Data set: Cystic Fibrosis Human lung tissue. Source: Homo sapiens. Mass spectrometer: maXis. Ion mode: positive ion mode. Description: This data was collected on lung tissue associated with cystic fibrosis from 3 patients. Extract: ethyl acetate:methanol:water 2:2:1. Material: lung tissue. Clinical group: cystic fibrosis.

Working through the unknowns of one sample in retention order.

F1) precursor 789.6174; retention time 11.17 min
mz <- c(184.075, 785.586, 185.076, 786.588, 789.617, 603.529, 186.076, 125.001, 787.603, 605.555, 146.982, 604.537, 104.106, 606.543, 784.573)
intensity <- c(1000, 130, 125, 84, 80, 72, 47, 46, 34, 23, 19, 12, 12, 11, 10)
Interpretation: Probably PC 36:1, C44H86NO8P, as [M+H]+. The selected precursor is its M+1 isotope peak.

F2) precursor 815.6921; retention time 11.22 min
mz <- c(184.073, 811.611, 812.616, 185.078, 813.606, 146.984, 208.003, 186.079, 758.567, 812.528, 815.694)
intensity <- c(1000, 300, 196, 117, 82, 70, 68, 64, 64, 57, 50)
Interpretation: C47H96N2O6P+; most likely C47H95N2O6P as [M+H]+. No structure assigned. This scan alone may not settle the call.
Assigned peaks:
146.984 C4H4O4P+
815.694 C47H96N2O6P+ (precursor)

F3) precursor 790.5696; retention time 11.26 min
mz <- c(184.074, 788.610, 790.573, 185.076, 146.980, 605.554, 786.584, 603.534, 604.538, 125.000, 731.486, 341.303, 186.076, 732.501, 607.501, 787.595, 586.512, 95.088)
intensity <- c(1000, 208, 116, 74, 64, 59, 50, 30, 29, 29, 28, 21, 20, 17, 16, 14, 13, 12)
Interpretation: Ion formula probably C44H82NNaO7P+. Likely class: Glycerophospholipids.
Assigned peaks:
146.980 C2H5NaO4P+
790.573 C44H82NNaO7P+ (precursor)

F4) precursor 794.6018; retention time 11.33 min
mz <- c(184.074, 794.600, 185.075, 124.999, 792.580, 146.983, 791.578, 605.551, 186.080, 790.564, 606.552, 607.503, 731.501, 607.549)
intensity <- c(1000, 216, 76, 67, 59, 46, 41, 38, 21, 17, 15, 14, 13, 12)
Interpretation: Ion formula probably C46H85NO7P+. Likely class: Glycerophospholipids.
Assigned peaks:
146.983 C4H4O4P+
794.600 C46H85NO7P+ (precursor)

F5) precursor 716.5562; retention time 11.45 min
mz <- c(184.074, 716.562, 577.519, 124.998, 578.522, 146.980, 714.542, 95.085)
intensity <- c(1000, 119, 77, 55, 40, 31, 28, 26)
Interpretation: C40H79NO7P+; most likely C40H78NO7P as [M+H]+. No structure assigned.
Assigned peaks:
577.519 C37H69O4+
716.562 C40H79NO7P+ (precursor)

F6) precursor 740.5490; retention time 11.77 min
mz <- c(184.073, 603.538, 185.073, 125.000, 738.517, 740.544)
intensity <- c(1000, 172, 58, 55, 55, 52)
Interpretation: Ion formula probably C40H80NNaO7P+. This ion alone may not settle the call.

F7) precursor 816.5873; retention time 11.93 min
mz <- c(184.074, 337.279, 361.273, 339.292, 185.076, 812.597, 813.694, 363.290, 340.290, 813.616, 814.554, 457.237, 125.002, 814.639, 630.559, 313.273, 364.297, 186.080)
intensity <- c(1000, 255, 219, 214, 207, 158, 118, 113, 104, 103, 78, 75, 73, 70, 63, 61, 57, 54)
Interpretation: Ion formula probably C46H84NNaO7P+. This ion alone may not settle the call.
Assigned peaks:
313.273 C19H37O3+

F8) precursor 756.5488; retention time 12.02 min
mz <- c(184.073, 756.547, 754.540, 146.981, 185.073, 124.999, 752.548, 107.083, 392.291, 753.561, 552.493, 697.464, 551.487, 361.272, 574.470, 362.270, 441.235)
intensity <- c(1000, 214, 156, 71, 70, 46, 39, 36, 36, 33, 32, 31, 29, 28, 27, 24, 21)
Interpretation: C42H79NO8P+; most likely C42H78NO8P as [M+H]+. No structure assigned. This scan alone may not settle the call.

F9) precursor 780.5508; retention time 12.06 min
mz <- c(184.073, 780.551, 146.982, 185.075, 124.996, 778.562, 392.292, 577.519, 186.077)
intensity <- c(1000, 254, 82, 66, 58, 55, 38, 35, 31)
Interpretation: Ion formula probably C44H79NO8P+. This scan alone may not settle the call.

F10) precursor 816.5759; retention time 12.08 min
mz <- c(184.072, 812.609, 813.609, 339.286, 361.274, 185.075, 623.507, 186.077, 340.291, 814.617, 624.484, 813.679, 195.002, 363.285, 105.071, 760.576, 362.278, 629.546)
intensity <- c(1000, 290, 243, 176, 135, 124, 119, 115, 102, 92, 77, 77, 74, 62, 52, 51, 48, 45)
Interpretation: Ion formula probably C44H83NO10P+. This scan alone may not settle the call.
Assigned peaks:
105.071 C8H9+
339.286 C21H39O3+
361.274 C23H37O3+
363.285 C23H39O3+
624.484 C36H66NO7+
760.576 C42H83NO8P+

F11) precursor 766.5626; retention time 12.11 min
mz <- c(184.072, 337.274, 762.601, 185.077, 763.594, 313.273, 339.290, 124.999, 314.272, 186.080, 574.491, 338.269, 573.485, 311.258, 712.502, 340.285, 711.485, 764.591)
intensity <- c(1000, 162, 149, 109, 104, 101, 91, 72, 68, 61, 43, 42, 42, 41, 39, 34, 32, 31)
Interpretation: Ion formula probably C40H81NO10P+. Likely class: Glycerophospholipids. This scan alone may not settle the call.
Assigned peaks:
311.258 C19H35O3+
313.273 C19H37O3+
337.274 C21H37O3+
338.269 C20H36NO3+
339.290 C21H39O3+
574.491 C33H69NO4P+

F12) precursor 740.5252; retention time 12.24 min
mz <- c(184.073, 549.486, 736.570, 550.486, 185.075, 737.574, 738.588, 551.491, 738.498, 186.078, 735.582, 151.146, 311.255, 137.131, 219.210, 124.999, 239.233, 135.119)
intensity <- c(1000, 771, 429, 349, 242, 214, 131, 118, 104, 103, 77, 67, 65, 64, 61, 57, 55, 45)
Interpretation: Ion formula probably C41H75NO8P+. This scan alone may not settle the call.
Assigned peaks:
137.131 C10H17+
151.146 C11H19+
219.210 C16H27+
311.255 C19H35O3+
549.486 C35H65O4+
550.486 C34H64NO4+

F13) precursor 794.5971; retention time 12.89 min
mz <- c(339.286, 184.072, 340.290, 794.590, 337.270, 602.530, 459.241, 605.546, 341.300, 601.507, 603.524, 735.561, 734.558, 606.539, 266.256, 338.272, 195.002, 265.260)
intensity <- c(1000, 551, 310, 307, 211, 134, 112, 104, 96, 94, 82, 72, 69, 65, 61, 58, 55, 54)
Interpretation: Ion formula probably C46H85NO7P+. This scan alone may not settle the call.
Assigned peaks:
337.270 C21H37O3+
339.286 C21H39O3+
735.561 C44H80O6P+

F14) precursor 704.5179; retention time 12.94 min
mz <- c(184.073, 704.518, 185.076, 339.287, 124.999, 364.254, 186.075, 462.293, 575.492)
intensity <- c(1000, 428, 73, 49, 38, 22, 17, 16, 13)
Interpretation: C38H75NO8P+; most likely C38H74NO8P as [M+H]+. No structure assigned.
Assigned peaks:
339.287 C21H39O3+
704.518 C38H75NO8P+ (precursor)

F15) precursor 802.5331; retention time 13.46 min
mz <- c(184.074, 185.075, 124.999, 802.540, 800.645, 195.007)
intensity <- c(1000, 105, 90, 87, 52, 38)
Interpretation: C46H77NO8P+; most likely C46H76NO8P as [M+H]+. No structure assigned. This scan alone may not settle the call.

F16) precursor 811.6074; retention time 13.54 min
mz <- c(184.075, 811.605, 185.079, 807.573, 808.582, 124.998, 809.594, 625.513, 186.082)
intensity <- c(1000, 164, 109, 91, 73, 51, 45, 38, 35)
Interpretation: Tentatively the lipid PC 38:4 (C46H84NO8P, [M+H]+). The selected precursor is its M+1 isotope peak.

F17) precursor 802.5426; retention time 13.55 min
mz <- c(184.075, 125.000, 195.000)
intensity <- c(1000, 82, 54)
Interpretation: Ion formula probably C44H78NNaO8P+. Likely class: Glycerophospholipids. This ion alone may not settle the call.

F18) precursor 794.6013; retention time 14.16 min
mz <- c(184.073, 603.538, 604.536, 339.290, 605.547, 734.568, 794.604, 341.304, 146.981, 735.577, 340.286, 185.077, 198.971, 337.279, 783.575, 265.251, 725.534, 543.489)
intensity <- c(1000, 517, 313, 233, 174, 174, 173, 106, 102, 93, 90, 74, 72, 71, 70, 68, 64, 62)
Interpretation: Tentatively the lipid PC O-38:5 (C46H84NO7P, [M+H]+). This scan alone may not settle the call.
Assigned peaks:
265.251 C18H33O+
339.290 C21H39O3+
340.286 C20H38NO3+
341.304 C21H41O3+
543.489 C33H68O3P+
603.538 C39H71O4+
794.604 C46H85NO7P+ (precursor)

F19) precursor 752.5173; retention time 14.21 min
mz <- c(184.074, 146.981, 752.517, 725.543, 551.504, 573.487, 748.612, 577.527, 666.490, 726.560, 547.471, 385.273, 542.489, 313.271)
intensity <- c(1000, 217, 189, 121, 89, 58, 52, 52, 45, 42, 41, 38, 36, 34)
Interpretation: Ion formula probably C42H75NO8P+. This scan alone may not settle the call.
Assigned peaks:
547.471 C35H63O4+
551.504 C35H67O4+
573.487 C37H65O4+
752.517 C42H75NO8P+ (precursor)

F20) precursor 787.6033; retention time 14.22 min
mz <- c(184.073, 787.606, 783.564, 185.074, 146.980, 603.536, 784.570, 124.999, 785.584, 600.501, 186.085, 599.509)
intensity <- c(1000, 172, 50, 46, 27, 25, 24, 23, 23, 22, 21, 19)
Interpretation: Ion formula probably C44H85NO8P+. The selected precursor is its M+1 isotope peak.

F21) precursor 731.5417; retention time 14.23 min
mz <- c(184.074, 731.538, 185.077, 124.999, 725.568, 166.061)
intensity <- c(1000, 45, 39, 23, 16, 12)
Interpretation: Probably PC 32:2, C40H76NO8P, as [M+H]+. The selected precursor is its M+1 isotope peak.

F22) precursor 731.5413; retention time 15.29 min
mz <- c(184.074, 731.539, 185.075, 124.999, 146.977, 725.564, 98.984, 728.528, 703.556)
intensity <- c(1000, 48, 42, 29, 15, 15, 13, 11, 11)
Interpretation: Ion formula probably C39H76N2O8P+.

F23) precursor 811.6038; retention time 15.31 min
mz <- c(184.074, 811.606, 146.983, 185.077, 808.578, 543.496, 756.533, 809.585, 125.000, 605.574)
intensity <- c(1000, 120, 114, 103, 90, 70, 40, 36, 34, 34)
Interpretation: Probably PC 38:4, C46H84NO8P, as [M+H]+. The selected precursor is its M+1 isotope peak.

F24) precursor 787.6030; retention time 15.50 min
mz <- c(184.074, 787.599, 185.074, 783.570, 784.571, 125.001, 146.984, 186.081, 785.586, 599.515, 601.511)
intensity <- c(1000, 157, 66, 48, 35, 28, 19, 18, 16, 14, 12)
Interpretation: Ion formula probably C44H85NO8P+. The selected precursor is its M+1 isotope peak.

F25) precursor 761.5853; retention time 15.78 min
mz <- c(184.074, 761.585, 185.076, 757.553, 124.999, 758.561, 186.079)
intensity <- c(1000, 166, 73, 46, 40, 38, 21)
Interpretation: Probably PC 34:1, C42H82NO8P, as [M+H]+. The selected precursor is its M+1 isotope peak.
